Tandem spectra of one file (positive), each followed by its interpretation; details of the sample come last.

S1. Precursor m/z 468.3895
[57.071] 32 C4H9+
[69.071] 3
[71.086] 25 C5H11+
[73.065] 6 C4H9O+
[74.097] 9
[85.102] 17 C6H13+
[87.044] 3
[89.060] 100
[97.102] 3
[99.117] 3
[107.071] 2
[117.091] 2
[130.087] 2
[133.086] 36
[177.112] 8
[283.175] 4
Annotation?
[M+NH4]+ of C24H50O7; a weak lead is Hexaethylene glycol monododecyl ether, CCCCCCCCCCCCOCCOCCOCCOCCOCCOCCO or something close to it. Likely class: Organooxygen compounds. Retention time: 629 s.
Chance of each structure for C24H50O7 [M+NH4]+: Hexaethylene glycol monododecyl ether, CCCCCCCCCCCCOCCOCCOCCOCCOCCOCCO: 0.57; other: 0.43

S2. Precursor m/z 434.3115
[57.070] 10 C4H9+
[74.097] 100 C4H12N+
[80.892] 4
[220.213] 16
[220.234] 5
[292.974] 5
[422.899] 6
Annotation?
Tentative composition C22H44NO7+. A better scan would help confirm this. Retention time: 614 s.
Chance of each structure for C22H43NO7 [M+H]+: CCCCCCCCCCC(C(=O)NCCCC)C1(O)OC(CO)C(O)C(O)C1O: 0.11; other: 0.89

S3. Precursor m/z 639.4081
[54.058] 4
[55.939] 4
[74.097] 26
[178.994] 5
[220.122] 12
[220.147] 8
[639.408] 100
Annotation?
Ion formula C33H60NaO10+; adduct and structure open. This ion alone may not settle the call. Retention time: 616 s.

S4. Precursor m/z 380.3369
[57.071] 3
[71.086] 4
[74.097] 5
[80.948] 5
[89.060] 100
[107.071] 7 C4H11O3+
[133.086] 40
[151.097] 7 C6H15O4+
[177.113] 6
[195.123] 42 C8H19O5+
What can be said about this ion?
[M+NH4]+ of C20H42O5; a weak lead is 3,6,9,12-Tetraoxatetracosan-1-ol, CCCCCCCCCCCCOCCOCCOCCOCCO or something close to it. Likely class: Organooxygen compounds. Retention time: 626 s.
Chance of each structure for C20H42O5 [M+NH4]+: 3,6,9,12-Tetraoxatetracosan-1-ol, CCCCCCCCCCCCOCCOCCOCCOCCO: 0.69; 2-[2-[2-(2-dodecan-2-yloxyethoxy)ethoxy]ethoxy]ethanol, CCCCCCCCCCC(C)OCCOCCOCCOCCO: 0.09; 2-[2-[2-(2-dodecan-3-yloxyethoxy)ethoxy]ethoxy]ethanol, CCCCCCCCCC(CC)OCCOCCOCCOCCO: 0.06; other: 0.16

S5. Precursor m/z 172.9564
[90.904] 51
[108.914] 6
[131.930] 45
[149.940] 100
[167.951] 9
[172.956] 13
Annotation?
Likely inorganic or metal-containing ion. Retention time: 620 s.

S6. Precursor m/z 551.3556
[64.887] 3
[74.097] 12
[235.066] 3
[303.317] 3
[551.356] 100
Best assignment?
Tentative composition C29H52NaO8+. This ion alone may not settle the call. Retention time: 619 s.

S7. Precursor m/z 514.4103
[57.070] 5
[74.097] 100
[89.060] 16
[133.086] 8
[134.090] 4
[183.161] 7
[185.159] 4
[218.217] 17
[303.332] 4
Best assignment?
Tentative formulas, best first: C29H56NO6+ 0.72. Assuming C29H56NO6+: fragment formulas: 74.097 C4H12N+, 57.070 C4H9+. Retention time: 621 s.

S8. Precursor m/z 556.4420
[57.071] 33 C4H9+
[69.070] 2
[71.086] 30 C5H11+
[73.065] 8 C4H9O+
[74.097] 5
[85.102] 19 C6H13+
[87.045] 6 C4H7O2+
[89.060] 100 C4H9O2+
[97.102] 3
[99.117] 3
[107.071] 2
[113.133] 2
[117.091] 3
[133.086] 37 C6H13O3+
[169.195] 2
[177.112] 9 C8H17O4+
Best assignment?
[M+NH4]+ of C28H58O9; probably Octaethylene glycol monododecyl ether, CCCCCCCCCCCCOCCOCCOCCOCCOCCOCCOCCOCCO or a near isomer. Likely class: Organooxygen compounds. Retention time: 627 s.
Chance of each structure for C28H58O9 [M+NH4]+: Octaethylene glycol monododecyl ether, CCCCCCCCCCCCOCCOCCOCCOCCOCCOCCOCCOCCO: 0.74; other: 0.26

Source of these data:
Source given for the study: environmental samples
Acquired on: Q Exactive
Preparation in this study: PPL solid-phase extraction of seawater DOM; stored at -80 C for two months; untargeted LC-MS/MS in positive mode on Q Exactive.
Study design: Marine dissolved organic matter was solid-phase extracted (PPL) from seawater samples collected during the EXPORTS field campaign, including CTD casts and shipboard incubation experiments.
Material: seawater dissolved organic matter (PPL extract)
Method: LC-MS/MS positive mode, Q Exactive
Setting: CTD cast seawater
Data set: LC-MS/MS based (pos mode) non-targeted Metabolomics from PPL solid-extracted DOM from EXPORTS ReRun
